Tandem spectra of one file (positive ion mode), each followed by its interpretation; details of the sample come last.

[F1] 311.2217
	294.196=149
	293.212=999 = C18H29O3+
	293.195=236
Call: Best ion formula, uncertain: C18H31O4+. This spectrum alone may not be enough to confirm it. (p = 0.66). Observed at 526 s.

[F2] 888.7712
	888.770=360 = C55H102NO7+ precursor
	853.731=999 = C55H97O6+
	835.716=47 = C55H95O5+
	599.500=49
	597.488=150
	575.505=103 = C37H67O4+
	573.489=74 = C37H65O4+
Call: C55H102NO7+; most likely C55H98O7 as [M+NH4]+. No structure assigned. Class: Glycerolipids. (p = 0.99). Observed at 540 s.

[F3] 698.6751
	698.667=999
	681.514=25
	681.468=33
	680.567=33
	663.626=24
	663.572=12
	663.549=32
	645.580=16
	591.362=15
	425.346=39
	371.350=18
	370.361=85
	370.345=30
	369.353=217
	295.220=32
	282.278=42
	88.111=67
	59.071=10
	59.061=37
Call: Small ions: 88.111 C5H14N+, 59.061 C2H7N2+. No formula scored well. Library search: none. Observed at 493 s.

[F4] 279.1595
	279.159=109 = C16H23O4+ precursor
	205.086=130 = C12H13O3+
	149.023=999 = C8H5O3+
Call: C16H23O4+; most likely C16H22O4 as [M+H]+. No structure assigned. Class: Benzene and substituted derivatives. (p = 0.85). Observed at 465 s.
Candidates for C16H22O4 [M+H]+, with the chance of each: Dibutyl phthalate, CCCCOC(=O)c1ccccc1C(=O)OCCCC: 0.38 | Diisobutyl phthalate, CC(C)COC(=O)c1ccccc1C(=O)OCC(C)C: 0.08 | Octyl hydrogen phthalate, CCCCCCCCOC(=O)c1ccccc1C(=O)O: 0.05 | Butyl isobutyl phthalate, CCCCOC(=O)c1ccccc1C(=O)OCC(C)C: 0.03 | something else: 0.46

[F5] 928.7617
	928.756=999 = C57H102NO8+ precursor
	911.720=8
	910.731=8
	893.793=7
	893.728=167 = C57H97O7+
	875.721=66 = C53H97NO8+•
	870.713=7
	870.692=14
	869.579=7
	868.617=15
	837.668=11
	811.655=18
	809.561=7
	793.643=16
	793.622=7
	771.612=24 = C48H83O7+
	769.600=30 = C48H81O7+
	637.469=8 = C37H65O8+
	630.390=27
	615.499=20 = C39H67O5+
	613.481=84 = C39H65O5+
	611.469=42 = C39H63O5+
	601.519=40 = C39H69O4+
	599.501=54 = C39H67O4+
	577.506=10 = C33H69O7+
	575.517=8 = C41H67O+
	571.323=9
	531.406=20 = C33H55O5+
	513.379=9 = C29H53O7+
	491.376=18
	489.365=7
	277.213=8
	275.199=8 = C18H27O2+
	184.071=14
Call: Best ion formula, uncertain: C57H102NO8+. (p = 0.90). Observed at 499 s.

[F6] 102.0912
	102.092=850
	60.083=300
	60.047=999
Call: Best ion formula, uncertain: C5H12NO+. Observed at 301 s.

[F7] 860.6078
	860.608=999 = C46H86NO13+ precursor
	842.602=642 = C46H84NO12+
	802.593=71
	784.583=33 = C40H82NO13+
	536.501=111 = C34H66NO3+
	518.495=511 = C34H64NO2+
	500.481=43
	414.272=27 = C18H40NO9+
	262.254=109 = C18H32N+
Call: A weak lead: Hex2Cer 34:2;O2, C46H85NO13, [M+H]+. (p = 0.82). Observed at 321 s.

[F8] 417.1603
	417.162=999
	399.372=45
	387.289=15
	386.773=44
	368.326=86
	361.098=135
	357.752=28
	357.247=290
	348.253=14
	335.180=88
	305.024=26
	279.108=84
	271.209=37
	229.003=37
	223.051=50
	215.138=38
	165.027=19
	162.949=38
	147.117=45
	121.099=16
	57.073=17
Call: Precursor loses C4H8 to 361.098. Small ions: 147.117 C11H15+. No formula scored well. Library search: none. Observed at 307 s.

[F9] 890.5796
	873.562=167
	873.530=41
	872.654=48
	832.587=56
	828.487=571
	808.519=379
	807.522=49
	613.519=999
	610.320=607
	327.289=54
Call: The ion is C46H85NO13P+. Observed at 336 s.

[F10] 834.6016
	834.597=999 = C44H84NO13+ precursor
	816.586=399 = C44H82NO12+
	776.585=24 = C42H82NO11+
	775.543=26
	775.501=29
	774.529=48
	510.490=48 = C32H64NO3+
	492.479=282 = C32H62NO2+
	476.476=22
	474.454=25 = C28H60NO4+
	236.236=45
	184.073=28
Call: A weak lead: Hex2Cer 32:1;O2, C44H83NO13, [M+H]+. (p = 0.56). Observed at 313 s.

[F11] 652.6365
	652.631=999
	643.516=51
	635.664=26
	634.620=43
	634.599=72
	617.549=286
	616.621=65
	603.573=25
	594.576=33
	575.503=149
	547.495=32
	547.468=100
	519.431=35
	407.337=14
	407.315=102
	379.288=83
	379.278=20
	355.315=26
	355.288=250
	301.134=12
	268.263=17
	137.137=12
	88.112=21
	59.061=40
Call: Small ions: 88.112 C5H14N+, 59.061 C2H7N2+. No formula scored well. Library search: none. Observed at 483 s.

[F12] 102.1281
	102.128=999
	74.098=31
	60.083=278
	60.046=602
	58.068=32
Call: Best ion formula, uncertain: C6H16N+. Observed at 543 s.

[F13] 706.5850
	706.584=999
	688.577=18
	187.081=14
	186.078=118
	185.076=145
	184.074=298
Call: Tentative formulas, best first: C38H81N3O6P+ 0.21. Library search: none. Observed at 352 s.

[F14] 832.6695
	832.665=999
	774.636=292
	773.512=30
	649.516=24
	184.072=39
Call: A weak lead: HexCer 42:2;O2, C48H91NO8, [M+Na]+. Another ion of the same compound would help confirm this. (p = 0.69). Observed at 471 s.

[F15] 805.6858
	805.677=999 = C45H94N2O7P+ precursor
	796.642=7
	747.611=9
	746.627=7
	746.595=11
	746.480=8
	622.601=7
	622.500=11
	184.073=169 = C5H15NO4P+
	143.154=62 = C8H19N2+
	143.118=11 = C7H15N2O+
Call: Likely the lipid SM 40:0;O3 (C45H93N2O7P, [M+H]+). (p = 0.77). Observed at 453 s.

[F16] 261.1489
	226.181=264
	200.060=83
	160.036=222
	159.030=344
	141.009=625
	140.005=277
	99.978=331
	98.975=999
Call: Best ion formula, uncertain: C16H21O3+. Another ion of the same compound would help confirm this. Observed at 472 s.

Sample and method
Run type: pooled QC
Method: positive mode
Project: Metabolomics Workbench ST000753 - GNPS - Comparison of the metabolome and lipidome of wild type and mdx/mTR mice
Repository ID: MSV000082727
